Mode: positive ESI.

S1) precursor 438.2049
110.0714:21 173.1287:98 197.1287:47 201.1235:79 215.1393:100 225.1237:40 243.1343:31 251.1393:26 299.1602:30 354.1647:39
Fragments with one fitting formula: 173.1287 C8H17N2O2+, 110.0714 C5H8N3+. Possible markers: 110.0714 (histidine immonium). Retention time: 0.8 min.

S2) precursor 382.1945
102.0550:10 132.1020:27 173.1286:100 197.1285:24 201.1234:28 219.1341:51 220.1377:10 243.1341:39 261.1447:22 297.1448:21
Tentative composition C16H29N3NaO6+. This ion alone may not settle the call. Confidence 0.62. Retention time: 1.2 min.
Assigned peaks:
- 102.0550 C4H8NO2+
- 132.1020 C6H14NO2+
- 173.1286 C8H17N2O2+
- 197.1285 C10H17N2O2+
- 201.1234 C9H17N2O3+
- 219.1341 C9H19N2O4+
- 243.1341 C11H19N2O4+
- 261.1447 C11H21N2O5+
- 297.1448 C14H21N2O5+ (loss of C2H8NNaO)

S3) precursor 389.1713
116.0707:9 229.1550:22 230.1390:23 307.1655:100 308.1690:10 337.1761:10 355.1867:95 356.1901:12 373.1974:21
Ion formula C20H25N2O6+; adduct and structure open. Possibly formed in the source. Retention time: 1.2 min.

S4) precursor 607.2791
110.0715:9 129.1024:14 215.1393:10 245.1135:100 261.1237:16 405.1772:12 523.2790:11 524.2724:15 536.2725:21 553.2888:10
Fragments with one fitting formula: 110.0715 C5H8N3+. Retention time: 2.0 min.

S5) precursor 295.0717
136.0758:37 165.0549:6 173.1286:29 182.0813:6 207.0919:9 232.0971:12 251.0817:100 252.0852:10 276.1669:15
Losses from the precursor: CO2 to 251.0817. Ranked ion formulas (unconfirmed): C16H11N2O4+ (47% of fragment height). Retention time: 2.1 min.

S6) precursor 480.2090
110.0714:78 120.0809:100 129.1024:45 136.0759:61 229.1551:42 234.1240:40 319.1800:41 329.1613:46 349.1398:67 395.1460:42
Fragments with one fitting formula: 110.0714 C5H8N3+. Possible markers: 110.0714 (histidine immonium). Ranked ion formulas (unconfirmed): C21H30N5O8+ (100% of fragment height). Retention time: 3.0 min.

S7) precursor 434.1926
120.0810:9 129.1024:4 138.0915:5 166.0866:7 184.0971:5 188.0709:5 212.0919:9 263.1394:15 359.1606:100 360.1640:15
Likely formula C21H27N3O7 ([M+H]+, ion C21H28N3O7+). Confidence 0.84. Retention time: 3.2 min.
Assigned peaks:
- 138.0915 C8H12NO+
- 166.0866 C9H12NO2+
- 184.0971 C9H14NO3+
- 188.0709 C11H10NO2+
- 212.0919 C10H14NO4+
- 263.1394 C14H19N2O3+
- 359.1606 C19H23N2O5+ (loss of C2H5NO2)

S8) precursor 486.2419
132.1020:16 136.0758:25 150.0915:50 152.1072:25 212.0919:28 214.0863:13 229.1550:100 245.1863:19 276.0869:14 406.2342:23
Fragments with one fitting formula: 152.1072 C9H14NO+, 150.0915 C9H12NO+, 132.1020 C6H14NO2+. Retention time: 3.3 min.

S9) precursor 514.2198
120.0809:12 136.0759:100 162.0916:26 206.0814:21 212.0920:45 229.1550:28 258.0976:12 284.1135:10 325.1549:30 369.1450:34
Tentative composition C26H32N3O8+. Confidence 0.67. Retention time: 3.5 min.
Assigned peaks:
- 162.0916 C10H12NO+
- 206.0814 C11H12NO3+
- 212.0920 C10H14NO4+
- 229.1550 C11H21N2O3+
- 258.0976 C11H16NO6+
- 284.1135 C13H18NO6+
- 325.1549 C19H21N2O3+
- 369.1450 C20H21N2O5+

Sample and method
MS platform: Q Exactive
This injection: method: C18 reverse phase, positive mode, Q Exactive; extract: methanol-water (1:1); run type: medium control
Study: Populus trees 153 microbial isolates
